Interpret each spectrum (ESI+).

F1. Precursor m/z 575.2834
- Strong: 120.0734 217.1292 [C8H17N4O3+] 234.1036 244.1252 [C5H18N5O6+] 245.1264 331.1565 [C8H23N6O8+] 428.2145 575.2844 [C27H39N6O8+ (precursor)]
- Weak: 115.0839 121.0812 126.0495 129.0968 139.0725 167.0825 188.0659 [C6H10N3O4+] 205.0930 [C6H13N4O4+] 215.1340 216.1007 [C13H14NO2+] 218.1366 226.1167 246.1170 276.1372 [C19H18NO+] 302.1464 313.1517 314.1323 332.1678 429.2225 470.2270 [C25H32N3O6+]
What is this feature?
Tentatively NC(=O)CCC(NC(=O)C1CCCN1C(=O)C1CCCN1C(=O)C(N)Cc1ccccc1)C(=O)NC(CO)C(=O)O or a related isomer (C27H38N6O8, [M+H]+). This scan alone may not settle the call. Estimated probability 0.70. RT 1.8 min.
Chance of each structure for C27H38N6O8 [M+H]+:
NC(=O)CCC(NC(=O)C1CCCN1C(=O)C1CCCN1C(=O)C(N)Cc1ccccc1)C(=O)NC(CO)C(=O)O, p=70%
something else, p=30%

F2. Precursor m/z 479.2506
- Strong: 136.0703 [C3H10N3O3+] 183.1461 184.1456 203.1034 [C8H15N2O4+] 211.1400 [C6H19N4O4+] 229.1525 [C11H21N2O3+] 269.1151 270.1394 284.1553 374.2055 [C20H28N3O4+] 382.2001 479.2484 [C23H35N4O7+ (precursor)]
- Weak: 86.0886 145.0691 148.0798 150.0490 171.1091 194.1081 212.1436 214.0532 230.1115 [C9H16N3O4+] 235.1038 [C7H15N4O5+] 249.1651 285.1592 312.1472 360.6877 364.1753 [C19H26NO6+] 375.2079
Annotation?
Ion C23H35N4O7+, likely [M+H]+ of C23H34N4O7; structure open. Likely class: Polypeptides. Estimated probability 0.92. RT 1.8 min.
Chance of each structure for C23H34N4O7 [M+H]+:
CCC(C)C(NC(=O)C1CCCN1)C(=O)NC(Cc1ccc(O)cc1)C(=O)NC(CO)C(=O)O (in silico), p=6%
CC(C)CC(NC(=O)C1CCCN1)C(=O)NC(Cc1ccc(O)cc1)C(=O)NC(CO)C(=O)O (in silico), p=4%
something else, p=90%

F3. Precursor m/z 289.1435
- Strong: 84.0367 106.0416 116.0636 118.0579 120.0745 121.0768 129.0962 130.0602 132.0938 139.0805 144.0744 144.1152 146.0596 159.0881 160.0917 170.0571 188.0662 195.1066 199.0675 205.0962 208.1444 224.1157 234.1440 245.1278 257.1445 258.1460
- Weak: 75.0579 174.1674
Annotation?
No confident formula. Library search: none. RT 1.7 min.

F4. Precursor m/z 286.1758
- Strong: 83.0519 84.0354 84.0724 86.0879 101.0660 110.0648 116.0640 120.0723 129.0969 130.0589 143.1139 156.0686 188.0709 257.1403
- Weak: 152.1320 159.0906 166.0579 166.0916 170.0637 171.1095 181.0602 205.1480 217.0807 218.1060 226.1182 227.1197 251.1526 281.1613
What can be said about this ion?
Tentative composition C13H24N3O4+. This scan alone may not settle the call. Some main peaks are unassigned, so the spectrum may be mixed. RT 1.8 min.

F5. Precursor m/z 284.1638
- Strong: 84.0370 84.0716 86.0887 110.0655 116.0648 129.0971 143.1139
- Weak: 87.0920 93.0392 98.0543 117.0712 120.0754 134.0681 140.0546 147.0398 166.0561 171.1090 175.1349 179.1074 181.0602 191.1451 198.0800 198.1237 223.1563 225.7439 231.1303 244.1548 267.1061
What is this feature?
Tentative composition C18H22NO2+. This scan alone may not settle the call. Some main peaks are unassigned, so the spectrum may be mixed. RT 1.8 min.

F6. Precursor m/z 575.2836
- Strong: 120.0742 216.0972 [C8H14N3O4+] 217.1328 [C13H17N2O+] 226.1162 244.1255 [C5H18N5O6+] 245.1241 [C9H17N4O4+] 331.1634 [C18H23N2O4+] 428.2131 [C18H30N5O7+] 575.2820 [C27H39N6O8+ (precursor)]
- Weak: 86.0883 115.0817 120.0409 121.0782 126.0499 127.0430 129.0971 139.1164 145.0745 [C9H9N2+] 151.0824 217.1081 228.1273 234.1095 246.1299 276.1393 [C19H18NO+] 302.1540 315.1344 342.1808 [C19H24N3O3+] 429.2197 [C20H33N2O8+]
Identity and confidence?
Likely NC(=O)CCC(NC(=O)C1CCCN1C(=O)C1CCCN1C(=O)C(N)Cc1ccccc1)C(=O)NC(CO)C(=O)O or a close isomer (C27H38N6O8, [M+H]+). Likely class: Polypeptides. Estimated probability 0.70. RT 1.8 min.
Chance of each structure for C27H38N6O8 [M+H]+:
NC(=O)CCC(NC(=O)C1CCCN1C(=O)C1CCCN1C(=O)C(N)Cc1ccccc1)C(=O)NC(CO)C(=O)O, p=70%
something else, p=30%

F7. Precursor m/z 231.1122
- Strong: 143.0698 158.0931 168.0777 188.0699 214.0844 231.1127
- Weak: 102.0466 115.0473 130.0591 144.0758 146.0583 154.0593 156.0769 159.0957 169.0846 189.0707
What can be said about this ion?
Composition C13H15N2O2+; not identified further. This scan alone may not settle the call. Some main peaks are unassigned, so the spectrum may be mixed. RT 1.6 min.

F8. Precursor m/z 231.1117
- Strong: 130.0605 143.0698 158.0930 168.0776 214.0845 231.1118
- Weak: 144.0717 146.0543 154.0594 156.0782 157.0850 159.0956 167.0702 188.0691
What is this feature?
Composition C13H15N2O2+; not identified further. This scan alone may not settle the call. Some main peaks are unassigned, so the spectrum may be mixed. RT 1.7 min.

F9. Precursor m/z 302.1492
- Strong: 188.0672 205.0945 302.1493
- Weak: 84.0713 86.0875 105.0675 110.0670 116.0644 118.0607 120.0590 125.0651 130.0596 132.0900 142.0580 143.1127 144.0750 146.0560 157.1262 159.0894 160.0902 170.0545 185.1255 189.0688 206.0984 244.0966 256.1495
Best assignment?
Tentative composition C16H20N3O3+. This scan alone may not settle the call. RT 1.7 min.

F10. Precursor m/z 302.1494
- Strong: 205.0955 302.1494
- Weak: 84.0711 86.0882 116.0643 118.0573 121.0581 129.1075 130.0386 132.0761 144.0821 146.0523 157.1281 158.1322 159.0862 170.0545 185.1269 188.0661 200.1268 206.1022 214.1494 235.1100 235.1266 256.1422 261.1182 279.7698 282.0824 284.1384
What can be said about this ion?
Tentatively prolyltryptophan, O=C(O)C(Cc1c[nH]c2ccccc12)NC(=O)C1CCCN1 or a related isomer (C16H19N3O3, [M+H]+). RT 1.7 min.

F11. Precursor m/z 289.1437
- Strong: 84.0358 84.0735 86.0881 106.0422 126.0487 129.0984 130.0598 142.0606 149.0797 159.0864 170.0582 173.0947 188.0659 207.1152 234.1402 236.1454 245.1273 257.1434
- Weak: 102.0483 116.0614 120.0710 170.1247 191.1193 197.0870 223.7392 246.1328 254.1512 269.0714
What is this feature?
Tentative composition C17H21O4+. Some main peaks are unassigned, so the spectrum may be mixed. RT 1.7 min.

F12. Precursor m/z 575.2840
- Strong: 120.0744 217.1315 245.1266 [C14H17N2O2+] 331.1619 428.2133 [C18H30N5O7+] 575.2838 [C27H39N6O8+ (precursor)]
- Weak: 115.0809 129.0939 132.0779 157.0574 173.1212 182.0547 [C7H8N3O3+] 191.1083 195.1095 198.1227 [C9H16N3O2+] 207.1141 212.1269 [C11H18NO3+] 216.0973 [C8H14N3O4+] 216.1218 [C10H18NO4+] 217.0779 226.1264 229.1416 234.1184 [C7H16N5O4+] 246.1225 [C13H16N3O2+] 276.1318 279.1111 [C17H15N2O2+] 341.1918 429.2260
Identity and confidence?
Tentatively NC(=O)CCC(NC(=O)C1CCCN1C(=O)C1CCCN1C(=O)C(N)Cc1ccccc1)C(=O)NC(CO)C(=O)O or a related isomer (C27H38N6O8, [M+H]+). Likely class: Polypeptides. This scan alone may not settle the call. Estimated probability 0.70. RT 1.7 min.
Chance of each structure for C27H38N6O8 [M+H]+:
NC(=O)CCC(NC(=O)C1CCCN1C(=O)C1CCCN1C(=O)C(N)Cc1ccccc1)C(=O)NC(CO)C(=O)O, p=70%
something else, p=30%

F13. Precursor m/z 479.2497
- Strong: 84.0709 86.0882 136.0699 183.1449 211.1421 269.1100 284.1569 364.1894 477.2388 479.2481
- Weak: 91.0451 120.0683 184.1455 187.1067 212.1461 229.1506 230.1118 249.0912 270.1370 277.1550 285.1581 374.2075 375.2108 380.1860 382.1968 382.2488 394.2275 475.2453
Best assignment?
Ion C23H35N4O7+, likely [M+H]+ of C23H34N4O7; structure open. RT 1.8 min.

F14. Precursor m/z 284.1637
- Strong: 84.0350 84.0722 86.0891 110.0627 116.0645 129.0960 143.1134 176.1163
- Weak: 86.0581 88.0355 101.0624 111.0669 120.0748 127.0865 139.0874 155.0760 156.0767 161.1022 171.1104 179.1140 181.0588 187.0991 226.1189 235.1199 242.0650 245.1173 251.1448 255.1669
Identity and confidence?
Tentative composition C18H22NO2+. This scan alone may not settle the call. Some main peaks are unassigned, so the spectrum may be mixed. RT 1.8 min.

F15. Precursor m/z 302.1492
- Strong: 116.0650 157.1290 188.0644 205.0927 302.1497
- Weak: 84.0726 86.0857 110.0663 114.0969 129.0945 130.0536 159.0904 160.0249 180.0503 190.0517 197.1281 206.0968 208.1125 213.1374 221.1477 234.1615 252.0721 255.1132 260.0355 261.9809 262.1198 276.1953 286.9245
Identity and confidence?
Composition C16H20N3O3+; not identified further. This scan alone may not settle the call. RT 1.7 min.

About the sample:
Source given for the study: Homo sapiens
Acquired on: maXis
Strain: Actinomyces cardiffensis F0333
Setting: aerobic
Medium: tryptic soy broth
Material: culture supernatant
Extract: SPE, 100% methanol elution
Method: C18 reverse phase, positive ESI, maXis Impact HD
Study: HMP cultures full set
